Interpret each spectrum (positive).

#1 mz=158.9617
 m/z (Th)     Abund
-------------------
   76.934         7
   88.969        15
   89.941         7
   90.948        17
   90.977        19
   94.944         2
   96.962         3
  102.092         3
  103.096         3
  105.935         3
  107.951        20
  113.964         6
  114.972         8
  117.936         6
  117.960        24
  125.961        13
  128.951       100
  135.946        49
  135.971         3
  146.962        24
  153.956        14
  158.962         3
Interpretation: Likely inorganic or metal-containing ion. RT 4.9 min.

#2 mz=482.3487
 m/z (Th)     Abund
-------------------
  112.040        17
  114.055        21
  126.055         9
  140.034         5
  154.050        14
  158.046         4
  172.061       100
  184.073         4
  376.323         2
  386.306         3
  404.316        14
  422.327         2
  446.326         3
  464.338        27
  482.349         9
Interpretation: Best ion formula, uncertain: C27H48NO6+. RT 5.3 min.
Assigned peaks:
  112.040 = C5H6NO2+
  114.055 = C5H8NO2+
  126.055 = C6H8NO2+
  140.034 = C6H6NO3+
  154.050 = C7H8NO3+
  158.046 = C6H8NO4+
  172.061 = C7H10NO4+
  404.316 = C25H42NO3+ (C2H6O3 lost)
  464.338 = C27H46NO5+ (H2O lost)
  482.349 = C27H48NO6+ (precursor)

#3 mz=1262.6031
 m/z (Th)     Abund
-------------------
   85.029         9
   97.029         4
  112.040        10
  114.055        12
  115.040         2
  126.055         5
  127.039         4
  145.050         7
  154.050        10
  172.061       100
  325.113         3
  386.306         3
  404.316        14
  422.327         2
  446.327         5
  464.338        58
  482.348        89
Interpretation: No confident match or formula. RT 5.3 min.

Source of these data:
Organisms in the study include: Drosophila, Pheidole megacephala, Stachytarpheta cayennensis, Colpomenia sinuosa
Mass spectrometer: Q Exactive
Method: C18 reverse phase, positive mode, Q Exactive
Latitude and longitude as deposited: 21.64 N, 158.07 W
Extract: methanol-water (4:1)
Material: insect
Data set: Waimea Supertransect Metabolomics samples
